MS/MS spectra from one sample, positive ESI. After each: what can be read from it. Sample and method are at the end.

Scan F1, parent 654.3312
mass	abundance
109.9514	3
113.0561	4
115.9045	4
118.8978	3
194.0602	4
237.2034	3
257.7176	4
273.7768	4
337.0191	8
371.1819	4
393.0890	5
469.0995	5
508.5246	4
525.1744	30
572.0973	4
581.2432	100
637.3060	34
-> Likely formula C33H50O8P2 ([M+NH4]+, ion C33H54NO8P2+). This scan alone may not settle the call. Confidence 0.75. RT = 1363 s.
Chance of each structure for C33H50O8P2 [M+NH4]+: CC(C)(C)c1ccc(OP2(=O)OCC3(CO2)COP(=O)(Oc2ccc(C(C)(C)C)cc2C(C)(C)C)OC3)c(C(C)(C)C)c1 0.28; none of these 0.72
Annotated peaks: 581.2432 C29H43O8P2+ (C4H11N lost); 637.3060 C33H51O8P2+ (NH3 lost)

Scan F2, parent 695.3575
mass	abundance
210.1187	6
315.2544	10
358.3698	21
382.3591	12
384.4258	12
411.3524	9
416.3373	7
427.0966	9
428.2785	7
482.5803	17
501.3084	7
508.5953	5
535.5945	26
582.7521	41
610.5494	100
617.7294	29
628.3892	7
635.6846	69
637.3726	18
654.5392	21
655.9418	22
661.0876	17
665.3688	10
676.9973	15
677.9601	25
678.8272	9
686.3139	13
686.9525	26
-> Best ion formula, uncertain: C35H57N2O8P2+. This ion alone may not settle the call. Some main peaks are unassigned, so the spectrum may be mixed. RT = 1364 s

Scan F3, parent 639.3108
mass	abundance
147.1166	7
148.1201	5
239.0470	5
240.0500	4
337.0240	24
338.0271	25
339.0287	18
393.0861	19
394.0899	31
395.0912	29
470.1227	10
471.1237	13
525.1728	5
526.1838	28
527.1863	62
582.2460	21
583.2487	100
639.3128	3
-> Mass differences fit C4H8 to 583.2487. Low-mass fragments fit 147.1166 C11H15+. RT = 1364 s

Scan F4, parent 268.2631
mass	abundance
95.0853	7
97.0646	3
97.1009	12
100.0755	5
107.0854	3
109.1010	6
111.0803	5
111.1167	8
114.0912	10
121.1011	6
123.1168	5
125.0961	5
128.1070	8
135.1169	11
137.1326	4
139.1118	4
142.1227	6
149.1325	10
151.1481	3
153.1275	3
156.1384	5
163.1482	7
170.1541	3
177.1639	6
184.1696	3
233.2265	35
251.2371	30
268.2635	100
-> Probably FA 17:1 amide, C17H33NO, as [M+H]+. Confidence 0.81. RT = 1374 s.
Annotated peaks: 95.0853 C7H11+; 97.0646 C6H9O+; 97.1009 C7H13+; 100.0755 C5H10NO+; 107.0854 C8H11+; 109.1010 C8H13+; 111.0803 C7H11O+; 111.1167 C8H15+; 114.0912 C6H12NO+; 121.1011 C9H13+; 123.1168 C9H15+; 125.0961 C8H13O+; 128.1070 C7H14NO+; 135.1169 C10H15+; 137.1326 C10H17+; 139.1118 C9H15O+; 142.1227 C8H16NO+; 151.1481 C11H19+; 153.1275 C10H17O+; 156.1384 C9H18NO+; 170.1541 C10H20NO+ (C7H14 lost); 184.1696 C11H22NO+ (C6H12 lost); 233.2265 C17H29+ (H2O + NH3 lost); 251.2371 C17H31O+ (NH3 lost); 268.2635 precursor

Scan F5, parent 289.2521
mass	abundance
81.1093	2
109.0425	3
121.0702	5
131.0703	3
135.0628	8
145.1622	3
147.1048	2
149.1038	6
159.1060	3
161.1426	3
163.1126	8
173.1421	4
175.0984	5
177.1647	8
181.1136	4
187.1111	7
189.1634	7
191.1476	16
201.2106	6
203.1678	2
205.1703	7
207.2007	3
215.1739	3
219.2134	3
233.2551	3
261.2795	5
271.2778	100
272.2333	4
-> Best ion formula, uncertain: C20H33O+. Some main peaks are unassigned, so the spectrum may be mixed. RT = 1383 s

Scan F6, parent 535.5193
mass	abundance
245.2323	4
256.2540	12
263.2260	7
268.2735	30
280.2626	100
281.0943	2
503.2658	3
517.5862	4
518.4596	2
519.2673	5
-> Best ion formula, uncertain: C34H67N2O2+. This ion alone may not settle the call. Confidence 0.52. RT = 1393 s.
Annotated peaks: 280.2626 C18H34NO+

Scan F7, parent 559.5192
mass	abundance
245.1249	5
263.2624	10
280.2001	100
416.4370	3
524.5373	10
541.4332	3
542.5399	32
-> Best ion formula, uncertain: C36H67N2O2+. This scan alone may not settle the call. Some main peaks are unassigned, so the spectrum may be mixed. RT = 1395 s

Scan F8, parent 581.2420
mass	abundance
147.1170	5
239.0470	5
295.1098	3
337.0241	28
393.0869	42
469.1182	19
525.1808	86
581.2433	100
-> Candidate ion formulas, none certain: C29H43O8P2+, score 0.25. Mass differences fit C4H8 to 525.1808. Low-mass fragments fit 147.1170 C11H15+. RT = 1399 s

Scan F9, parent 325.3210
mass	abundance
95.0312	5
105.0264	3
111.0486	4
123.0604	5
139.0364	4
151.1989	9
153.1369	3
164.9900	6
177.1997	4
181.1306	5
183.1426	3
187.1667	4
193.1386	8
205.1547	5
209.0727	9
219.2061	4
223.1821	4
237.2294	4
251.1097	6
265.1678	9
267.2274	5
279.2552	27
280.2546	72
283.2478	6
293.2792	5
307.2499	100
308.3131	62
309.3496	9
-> Best ion formula, uncertain: C20H41N2O+. This scan alone may not settle the call. Some main peaks are unassigned, so the spectrum may be mixed. RT = 1400 s

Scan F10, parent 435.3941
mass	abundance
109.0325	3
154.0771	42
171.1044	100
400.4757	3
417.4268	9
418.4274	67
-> The ion is C27H51N2O2+. This scan alone may not settle the call. Confidence 0.98. RT = 1405 s.
Annotated peaks: 154.0771 C12H10+•; 171.1044 C12H13N+•

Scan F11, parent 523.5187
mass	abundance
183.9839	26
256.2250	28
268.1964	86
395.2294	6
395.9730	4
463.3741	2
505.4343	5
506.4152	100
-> The ion is C33H67N2O2+. This scan alone may not settle the call. Some main peaks are unassigned, so the spectrum may be mixed. RT = 1409 s

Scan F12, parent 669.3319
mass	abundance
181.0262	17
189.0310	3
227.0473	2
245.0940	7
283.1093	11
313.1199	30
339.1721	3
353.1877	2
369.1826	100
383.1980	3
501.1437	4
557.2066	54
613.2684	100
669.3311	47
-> Candidate ion formulas, none certain: C34H55O9P2+, score 0.09. Mass differences fit C4H8 to 613.2684. RT = 1410 s

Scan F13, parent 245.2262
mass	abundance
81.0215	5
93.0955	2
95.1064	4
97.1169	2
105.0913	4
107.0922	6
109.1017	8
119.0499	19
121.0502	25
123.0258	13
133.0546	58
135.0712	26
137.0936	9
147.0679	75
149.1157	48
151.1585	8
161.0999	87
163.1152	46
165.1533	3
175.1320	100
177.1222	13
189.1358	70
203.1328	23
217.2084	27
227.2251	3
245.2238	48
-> The ion is C18H29+. This scan alone may not settle the call. Some main peaks are unassigned, so the spectrum may be mixed. RT = 1413 s

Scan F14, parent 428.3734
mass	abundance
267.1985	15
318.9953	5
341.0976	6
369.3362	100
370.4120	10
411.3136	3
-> Best ion formula, uncertain: C25H50NO4+. Confidence 0.74. RT = 1415 s.
Annotated peaks: 369.3362 C23H45O3+ (C2H5NO lost)

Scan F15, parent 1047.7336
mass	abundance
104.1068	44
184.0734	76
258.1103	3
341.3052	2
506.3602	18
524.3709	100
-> The ion is C52H109N2O14P2+. Likely class: Glycerophospholipids. Confidence 0.99. RT = 1419 s.
Annotated peaks: 104.1068 C5H14NO+; 184.0734 C5H15NO4P+; 506.3602 C26H53NO6P+

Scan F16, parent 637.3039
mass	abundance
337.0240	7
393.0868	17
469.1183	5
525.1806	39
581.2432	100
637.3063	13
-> Candidate ion formulas, none certain: C29H49O15+, score 0.22; C28H46N4NaO11+, score 0.14. Mass differences fit C4H8 to 581.2432. RT = 1427 s

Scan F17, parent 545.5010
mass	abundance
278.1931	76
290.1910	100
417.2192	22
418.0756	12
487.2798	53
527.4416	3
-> Best ion formula, uncertain: C33H66N2NaO2+. This ion alone may not settle the call. Some main peaks are unassigned, so the spectrum may be mixed. RT = 1429 s

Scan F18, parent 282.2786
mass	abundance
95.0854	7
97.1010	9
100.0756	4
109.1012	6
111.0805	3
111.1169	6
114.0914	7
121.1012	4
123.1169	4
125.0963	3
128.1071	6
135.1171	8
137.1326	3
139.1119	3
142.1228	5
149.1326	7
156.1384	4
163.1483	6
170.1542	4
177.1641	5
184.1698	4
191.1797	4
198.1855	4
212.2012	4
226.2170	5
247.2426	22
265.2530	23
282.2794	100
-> Tentatively the lipid FA 18:1 amide (C18H35NO, [M+H]+). Confidence 0.61. RT = 1436 s.
Annotated peaks: 95.0854 C7H11+; 97.1010 C7H13+; 100.0756 C5H10NO+; 109.1012 C8H13+; 111.0805 C7H11O+; 111.1169 C8H15+; 114.0914 C6H12NO+; 121.1012 C9H13+; 123.1169 C9H15+; 125.0963 C8H13O+; 128.1071 C7H14NO+; 135.1171 C10H15+; 137.1326 C10H17+; 139.1119 C9H15O+; 142.1228 C8H16NO+; 149.1326 C11H17+; 156.1384 C9H18NO+; 170.1542 C10H20NO+; 184.1698 C11H22NO+ (C7H14 lost); 198.1855 C12H24NO+ (C6H12 lost); 212.2012 C13H26NO+ (C5H10 lost); 226.2170 C14H28NO+ (C4H8 lost); 247.2426 C18H31+ (H2O + NH3 lost); 265.2530 C18H33O+ (NH3 lost); 282.2794 precursor

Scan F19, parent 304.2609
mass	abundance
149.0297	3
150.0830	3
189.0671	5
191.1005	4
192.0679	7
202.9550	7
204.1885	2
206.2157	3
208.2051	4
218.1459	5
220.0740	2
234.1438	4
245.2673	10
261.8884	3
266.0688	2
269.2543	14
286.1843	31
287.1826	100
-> Best ion formula, uncertain: C18H35NNaO+. This ion alone may not settle the call. RT = 1442 s

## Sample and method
Organism: Homo sapiens
Acquired on: LTQ Orbitrap Velos
Preparation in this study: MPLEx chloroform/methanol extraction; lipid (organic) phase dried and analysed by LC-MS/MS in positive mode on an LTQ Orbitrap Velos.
This injection: treatment: MERS-CoV delta35 mutant infection; material: Calu-3 2B4 cells; method: lipidomics, positive mode; time: 7 hours
Project: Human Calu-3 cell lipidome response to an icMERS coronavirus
Keywords: omics, lipidomics, MERS-CoV, CoronaMassKB
